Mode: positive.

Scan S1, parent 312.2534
277.2170:0.81 [C18H29O2+ loss of H2O + NH3]  193.0978:0.92  181.0501:0.80
173.1181:0.94 [C9H17O3+]  165.1279:0.83 [C11H17O+]  149.1330:0.72 [C11H17+]
147.1173:0.71 [C11H15+]  121.1017:0.76 [C9H13+]  113.0967:0.98 [C7H13O+]
109.1018:1.00 [C8H13+]  95.0862:0.81 [C7H11+]  93.0706:0.86 [C7H9+]
85.1020:0.81 [C6H13+]  81.0707:0.93 [C6H9+]
Interpretation: Tentative composition C18H34NO3+. RT 12.0 min.

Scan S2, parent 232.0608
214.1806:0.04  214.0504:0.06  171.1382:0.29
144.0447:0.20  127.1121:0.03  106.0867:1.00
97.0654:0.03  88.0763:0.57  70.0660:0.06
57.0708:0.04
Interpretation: By mass alone: 88.0763 C4H10NO+, 70.0660 C4H8N+. No confident formula. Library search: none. RT 12.3 min.

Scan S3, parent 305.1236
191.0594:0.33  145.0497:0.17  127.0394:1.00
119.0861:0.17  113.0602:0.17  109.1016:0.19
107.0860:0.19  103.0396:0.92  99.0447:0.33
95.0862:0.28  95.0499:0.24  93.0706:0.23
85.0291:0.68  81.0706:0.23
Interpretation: Tentative formulas, best first: C13H21O8+ (91% of fragment height). If C13H21O8+: fragments: 145.0497 C6H9O4+, 127.0394 C6H7O3+, 119.0861 C9H11+, 113.0602 C6H9O2+, 109.1016 C8H13+, 107.0860 C8H11+, 103.0396 C4H7O3+, 99.0447 C5H7O2+, 95.0862 C7H11+, 95.0499 C6H7O+, 93.0706 C7H9+, 85.0291 C4H5O2+, 81.0706 C6H9+. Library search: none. RT 12.3 min.

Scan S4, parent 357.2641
165.0914:0.48 [C10H13O2+]  137.1329:0.73 [C10H17+]  135.1172:0.43 [C10H15+]
123.1173:0.93 [C9H15+]  123.0810:0.39 [C8H11O+]  121.1016:0.60 [C9H13+]
113.0602:0.43 [C6H9O2+]  109.1018:0.91 [C8H13+]  107.0861:0.47 [C8H11+]
95.0862:1.00 [C7H11+]  93.0705:0.35 [C7H9+]  83.0863:0.40 [C6H11+]
81.0707:1.00 [C6H9+]  69.0708:0.51 [C5H9+]
Interpretation: Likely formula C20H36O5 ([M+H]+, ion C20H37O5+). RT 12.4 min.

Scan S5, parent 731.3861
389.2690:0.22 [C24H37O4+]  371.2584:0.42 [C24H35O3+]  353.2476:1.00 [C24H33O2+]
335.2374:0.39 [C24H31O+]  317.2270:0.11 [C24H29+]  307.2426:0.03
297.1852:0.04  271.1698:0.24 [C18H23O2+]  253.1591:0.07 [C18H21O+]
245.1540:0.09 [C16H21O2+]  235.1484:0.03  181.0499:0.07 [C9H9O4+]
163.0604:0.05 [C6H11O5+]  145.0498:0.05 [C6H9O4+]
Interpretation: Tentative composition C36H59O15+. Class: Steroids and steroid derivatives. RT 11.8 min.

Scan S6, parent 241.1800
205.1243:0.04  177.1280:0.04  153.0916:0.03
135.0809:0.05  133.1016:0.05  115.0759:0.04
113.0966:1.00 [C7H13O+]  107.0861:0.05 [C8H11+]  95.0862:0.47 [C7H11+]
93.0706:0.04  86.0972:0.05  81.0706:0.04
71.0500:0.07 [C4H7O+]  69.0708:0.19 [C5H9+]
Interpretation: Tentative composition C14H25O3+. RT 11.9 min.

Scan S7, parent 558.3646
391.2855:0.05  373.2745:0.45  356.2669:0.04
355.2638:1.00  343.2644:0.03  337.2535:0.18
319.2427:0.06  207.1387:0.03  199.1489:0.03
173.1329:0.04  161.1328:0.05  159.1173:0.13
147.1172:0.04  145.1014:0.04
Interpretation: Likely formula C29H48O9 ([M+NH4]+, ion C29H52NO9+). Some main peaks are unassigned, so the spectrum may be mixed. RT 12.4 min.

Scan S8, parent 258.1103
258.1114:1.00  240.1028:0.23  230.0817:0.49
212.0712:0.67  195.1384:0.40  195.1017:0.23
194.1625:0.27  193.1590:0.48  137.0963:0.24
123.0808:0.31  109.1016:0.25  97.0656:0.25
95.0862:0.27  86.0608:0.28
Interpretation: By mass alone: 109.1016 C8H13+, 97.0656 C6H9O+, 95.0862 C7H11+, 86.0608 C4H8NO+. No confident formula. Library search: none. RT 12.2 min.

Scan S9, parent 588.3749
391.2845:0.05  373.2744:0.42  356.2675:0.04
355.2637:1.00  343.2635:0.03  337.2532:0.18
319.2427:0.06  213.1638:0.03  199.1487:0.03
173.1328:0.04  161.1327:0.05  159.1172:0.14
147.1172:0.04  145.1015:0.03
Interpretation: Likely formula C30H50O10 ([M+NH4]+, ion C30H54NO10+). Some main peaks are unassigned, so the spectrum may be mixed. RT 12.0 min.

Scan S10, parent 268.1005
220.0975:0.40 [C12H14NO3+ loss of CH4S]  205.1957:0.28  150.0587:0.81 [C5H12NO2S+]
135.1172:0.42 [C10H15+]  133.0322:0.43 [C5H9O2S+]  121.1017:0.43 [C9H13+]
120.0813:0.45 [C8H10N+]  109.1018:0.28 [C8H13+]  104.0535:1.00 [C4H10NS+]
99.0811:0.65 [C6H11O+]  95.0862:0.36 [C7H11+]  91.0549:0.67 [C7H7+]
81.0707:0.32 [C6H9+]  71.0864:0.37 [C5H11+]
Interpretation: Likely formula C13H17NO3S ([M+H]+, ion C13H18NO3S+). RT 12.3 min.
Candidates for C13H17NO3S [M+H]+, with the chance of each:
N-phenylacetyl-methionine, CSCCC(NC(=O)Cc1ccccc1)C(=O)O: 0.15
other: 0.85

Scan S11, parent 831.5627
389.2692:0.21 [C24H37O4+]  372.2621:0.05  371.2585:1.00 [C24H35O3+]
353.2480:0.77 [C24H33O2+]  335.2377:0.10 [C24H31O+]  329.2480:0.10 [C22H33O2+]
311.2368:0.09 [C22H31O+]  293.2269:0.05 [C22H29+]  283.2425:0.14 [C21H31+]
273.2217:0.06 [C19H29O+]  255.2110:0.79 [C19H27+]  253.1954:0.23 [C19H25+]
169.0863:0.07 [C9H13O3+]  159.1171:0.05 [C12H15+]
Interpretation: Tentative composition C48H79O11+. Another ion of the same compound would help confirm this. RT 12.5 min.

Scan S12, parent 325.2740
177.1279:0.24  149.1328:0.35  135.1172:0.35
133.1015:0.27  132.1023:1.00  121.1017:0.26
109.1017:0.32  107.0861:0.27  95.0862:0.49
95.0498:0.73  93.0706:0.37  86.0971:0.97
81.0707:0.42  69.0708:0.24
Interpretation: By mass alone: 149.1328 C11H17+, 135.1172 C10H15+, 121.1017 C9H13+, 109.1017 C8H13+, 107.0861 C8H11+, 95.0862 C7H11+, 95.0498 C6H7O+, 93.0706 C7H9+, 86.0971 C5H12N+, 81.0707 C6H9+, 69.0708 C5H9+. No confident formula. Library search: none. RT 12.4 min.

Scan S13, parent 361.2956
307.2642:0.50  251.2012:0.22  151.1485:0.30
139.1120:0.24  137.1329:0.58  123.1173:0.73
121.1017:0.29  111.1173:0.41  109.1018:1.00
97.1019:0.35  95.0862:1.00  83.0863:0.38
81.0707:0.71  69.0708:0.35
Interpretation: Precursor loses 3 H2O to 307.2642. By mass alone: 151.1485 C11H19+, 137.1329 C10H17+, 123.1173 C9H15+, 121.1017 C9H13+, 111.1173 C8H15+, 109.1018 C8H13+, 97.1019 C7H13+, 95.0862 C7H11+, 83.0863 C6H11+, 81.0707 C6H9+, 69.0708 C5H9+. No confident formula. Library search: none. RT 12.3 min.

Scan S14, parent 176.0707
176.0709:0.16 [precursor]  145.0287:0.11 [C9H5O2+ loss of CH5N]  131.0690:0.03
130.0655:1.00 [C9H8N+ indolylmethyl (quinolinium)]  117.0338:0.03
Interpretation: [M+H]+ of C10H9NO2, probably Indole-3-acetic acid, O=C(O)Cc1c[nH]c2ccccc12. Class: Indoles and derivatives. RT 11.9 min.
Candidates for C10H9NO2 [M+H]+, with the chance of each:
Indole-3-acetic acid, O=C(O)Cc1c[nH]c2ccccc12: 0.75
other: 0.25

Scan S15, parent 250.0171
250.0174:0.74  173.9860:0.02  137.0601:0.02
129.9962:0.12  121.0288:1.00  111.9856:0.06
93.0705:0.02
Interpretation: Tentative formulas, best first: C11H8NO4S+ (50% of fragment height). The first would be C11H7NO4S as [M+H]+. If C11H8NO4S+: main product ions: 129.9962 C4H4NO2S+, 121.0288 C7H5O2+, 111.9856 C4H2NOS+. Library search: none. RT 12.1 min.

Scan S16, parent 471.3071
427.3178:0.68 [C23H43N2O5+ loss of CO2]  269.1868:0.84 [C14H25N2O3+]  243.2073:1.00 [C13H27N2O2+]
224.1649:0.13 [C13H22NO2+]  198.1861:0.20 [C12H24NO+]  197.2019:0.77 [C12H25N2+]
180.1752:0.77 [C12H22N+]  142.1230:0.26 [C8H16NO+]  130.0867:0.17 [C6H12NO2+]
128.1438:0.27 [C8H18N+]  128.0710:0.45 [C6H10NO2+]  114.1283:0.48 [C7H16N+]
86.0972:0.47 [C5H12N+]  84.0815:0.94 [C5H10N+]
Interpretation: Tentative composition C24H43N2O7+. Another ion of the same compound would help confirm this. RT 11.8 min.

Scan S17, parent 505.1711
279.0871:1.00 [C14H15O6+]  251.0919:0.78 [C13H15O5+]  247.0604:0.15 [C13H11O5+]
233.0814:0.13 [C13H13O4+]  226.0840:0.24 [C11H14O5+•]  225.0763:0.13 [C11H13O5+]
208.0737:0.81 [C11H12O4+•]  207.0657:0.18 [C11H11O4+]  193.0501:0.14 [C10H9O4+]
181.0500:0.82 [C9H9O4+]  165.0551:0.19 [C9H9O3+]  155.0707:0.13 [C8H11O3+]
153.0549:0.16 [C8H9O3+]  137.0601:0.13 [C8H9O2+]
Interpretation: Tentative composition C25H29O11+. RT 11.9 min.

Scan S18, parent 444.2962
279.2327:0.09 [C18H31O2+]  148.0607:0.84 [C5H10NO4+]  133.1017:0.03
130.0503:1.00 [C5H8NO3+]  123.1174:0.02  113.0967:0.06 [C7H13O+]
109.1018:0.04  102.0556:0.23 [C4H8NO2+]  95.0862:0.07 [C7H11+]
85.1020:0.03  84.0452:0.38 [C4H6NO+]  81.0707:0.06 [C6H9+]
67.0551:0.04
Interpretation: [M+H]+ of C23H41NO7; a weak lead is 2-(17-carboxyheptadecanoylamino)pentanedioic acid, O=C(O)CCCCCCCCCCCCCCCCC(=O)NC(CCC(=O)O)C(=O)O or something close to it. RT 12.4 min.
Candidates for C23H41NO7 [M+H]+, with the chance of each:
2-(17-carboxyheptadecanoylamino)pentanedioic acid, O=C(O)CCCCCCCCCCCCCCCCC(=O)NC(CCC(=O)O)C(=O)O: 0.17
O=C(O)CCC(NC(=O)CCCCCCCC1OC1CCCCCCCCO)C(=O)O (in silico): 0.05
CCCCCCC(O)CC1OC1CCCCCCCC(=O)NC(CCC(=O)O)C(=O)O (in silico): 0.04
other: 0.74

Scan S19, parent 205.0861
205.0865:0.28 [precursor]  190.0630:0.17 [C11H10O3+•]  188.0712:0.40
177.1280:0.16  173.0603:1.00 [C11H9O2+ loss of CH4O]  163.1122:0.18
159.1174:0.11  155.0608:0.12  146.0600:0.12
145.1015:0.12  145.0652:0.77 [C10H9O+ loss of C2H4O2]  123.1173:0.21
117.0704:0.29 [C9H9+ loss of C3H4O3]  87.0448:0.18 [C4H7O2+]
Interpretation: Likely formula C12H12O3 ([M+H]+, ion C12H13O3+). RT 12.2 min.
Candidates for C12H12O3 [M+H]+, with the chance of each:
methyl 1-oxo-3,4-dihydro-2H-naphthalene-2-carboxylate, COC(=O)C1CCc2ccccc2C1=O: 0.10
other: 0.90

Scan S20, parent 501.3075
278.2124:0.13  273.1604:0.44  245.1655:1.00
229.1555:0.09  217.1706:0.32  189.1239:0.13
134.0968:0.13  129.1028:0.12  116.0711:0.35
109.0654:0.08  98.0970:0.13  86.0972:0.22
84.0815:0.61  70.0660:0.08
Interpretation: By mass alone: 134.0968 C9H12N+, 116.0711 C5H10NO2+, 109.0654 C7H9O+, 98.0970 C6H12N+, 86.0972 C5H12N+, 84.0815 C5H10N+, 70.0660 C4H8N+. Tentative formulas, best first: C27H41N4O5+ (100% of fragment height). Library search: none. RT 12.0 min.

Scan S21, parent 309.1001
291.1971:0.23  273.1856:0.17  245.0848:0.18 [C11H17O4S+ loss of CH2O2 + H2O]
193.1229:0.45  175.1121:0.50  147.1172:0.27 [C11H15+]
133.1015:1.00 [C10H13+]  131.0859:0.15 [C10H11+]  123.0809:0.37 [C8H11O+]
105.0704:0.20 [C8H9+]  95.0861:0.15 [C7H11+]  93.0706:0.15 [C7H9+]
91.0549:0.20 [C7H7+]  81.0706:0.16 [C6H9+]
Interpretation: Tentative composition C12H21O7S+. RT 12.6 min.

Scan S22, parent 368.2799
350.2339:0.53  332.2232:1.00  290.2487:0.32 [C19H32NO+ loss of C2H6O3]
181.1591:0.55 [C12H21O+]  152.1075:0.22 [C9H14NO+]  136.0760:0.20 [C8H10NO+]
97.1018:0.37 [C7H13+]  94.0658:0.30 [C6H8N+]  93.0705:0.42 [C7H9+]
91.0548:0.22 [C7H7+]  83.0863:0.25 [C6H11+]  82.0658:0.21 [C5H8N+]
81.0706:0.19 [C6H9+]  60.0453:0.20 [C2H6NO+]
Interpretation: Ion formula C21H38NO4+; adduct and structure open. RT 12.5 min.

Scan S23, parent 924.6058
326.2332:0.62 [C18H32NO4+]  308.2226:0.75 [C18H30NO3+]  280.2279:0.14 [C17H30NO2+]
262.2172:0.26 [C17H28NO+]  195.1387:0.04  177.1278:0.24 [C12H17O+]
159.1173:0.03  151.1484:0.03  149.1328:0.10 [C11H17+]
135.1172:0.11 [C10H15+]  133.1011:0.05 [C10H13+]  132.1022:1.00 [C6H14NO2+]
128.1074:0.07 [C7H14NO+]  86.0971:0.54 [C5H12N+]
Interpretation: Tentative composition C50H86NO14+. RT 12.4 min.

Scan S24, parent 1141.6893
391.2846:0.07 [C24H39O4+]  373.2736:0.53 [C24H37O3+]  356.2667:0.03
355.2630:1.00 [C24H35O2+]  343.2635:0.03  337.2528:0.18 [C24H33O+]
319.2426:0.06 [C24H31+]  199.1485:0.02  173.1327:0.03
161.1326:0.04 [C12H17+]  159.1170:0.11 [C12H15+]  147.1170:0.03
145.1014:0.03  105.0703:0.02
Interpretation: Tentative composition C60H101O20+. RT 12.0 min.

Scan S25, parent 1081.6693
391.2846:0.10 [C24H39O4+]  373.2736:0.59 [C24H37O3+]  355.2629:1.00 [C24H35O2+]
343.2634:0.02  337.2529:0.17 [C24H33O+]  319.2426:0.05 [C24H31+]
213.1640:0.02  199.1486:0.02  173.1328:0.03
161.1326:0.04  159.1170:0.11 [C12H15+]  147.1170:0.03
145.1014:0.02  105.0703:0.02
Interpretation: Tentative composition C58H97O18+. Class: Steroids and steroid derivatives. RT 12.5 min.

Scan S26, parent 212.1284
212.1286:1.00 [precursor]  195.1386:0.08  177.1279:0.06
159.1172:0.10  149.1329:0.21  135.1172:0.08 [C10H15+ loss of CH3NO3]
133.1017:0.06 [C10H13+ loss of CH5NO3]  121.1017:0.05 [C9H13+ loss of C2H5NO3]  111.0810:0.06 [C7H11O+]
107.0862:0.07 [C8H11+]  95.0862:0.06 [C7H11+]  93.0706:0.13 [C7H9+]
81.0706:0.17 [C6H9+]  67.0551:0.11 [C5H7+]
Interpretation: Ion formula C11H18NO3+; adduct and structure open. RT 12.0 min.

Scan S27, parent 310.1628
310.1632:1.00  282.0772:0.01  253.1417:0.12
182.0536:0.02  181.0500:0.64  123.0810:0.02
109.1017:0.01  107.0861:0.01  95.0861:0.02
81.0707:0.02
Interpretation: Ion formula C14H25NNaO5+; adduct and structure open. Another ion of the same compound would help confirm this. RT 12.2 min.

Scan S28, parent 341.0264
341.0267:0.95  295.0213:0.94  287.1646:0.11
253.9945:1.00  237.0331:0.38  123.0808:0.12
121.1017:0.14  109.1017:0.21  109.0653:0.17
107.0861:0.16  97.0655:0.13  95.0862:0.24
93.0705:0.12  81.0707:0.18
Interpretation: Precursor loses CH2O2 to 295.0213. Tentative formulas, best first: C13H13N2O5S2+ (85% of fragment height). The first would be C13H12N2O5S2 as [M+H]+. If C13H13N2O5S2+: fragments: 295.0213 C12H11N2O3S2+, 253.9945 C10H8NO3S2+, 237.0331 C10H9N2O3S+, 109.0653 C7H9O+, 97.0655 C6H9O+, 93.0705 C7H9+, 81.0707 C6H9+. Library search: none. RT 12.3 min.

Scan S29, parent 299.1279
281.1181:0.08 [C18H17O3+ loss of H2O]  271.1085:0.19  263.1649:0.10
253.1227:0.07 [C17H17O2+ loss of CH2O2]  240.1107:0.05  239.1072:1.00 [C16H15O2+ loss of C2H4O2]
237.0914:0.09 [C16H13O2+ loss of C2H6O2]  213.0917:0.10 [C14H13O2+ loss of C4H6O2]  211.0761:0.23 [C14H11O2+ loss of C4H8O2]
182.0455:0.05  154.0503:0.07  149.0965:0.10 [C10H13O+]
133.1018:0.08 [C10H13+]  116.0712:0.06
Interpretation: Likely formula C18H18O4 ([M+H]+, ion C18H19O4+). RT 12.1 min.

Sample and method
Source: Mus musculus
Acquired on: Q-Exactive
Study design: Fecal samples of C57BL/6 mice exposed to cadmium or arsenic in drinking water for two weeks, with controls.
Sample metadata: strain: C57BL/6; time: 2 weeks exposure; method: nanoLC Q-Exactive positive DDA; material: feces; medium: drinking water
Project: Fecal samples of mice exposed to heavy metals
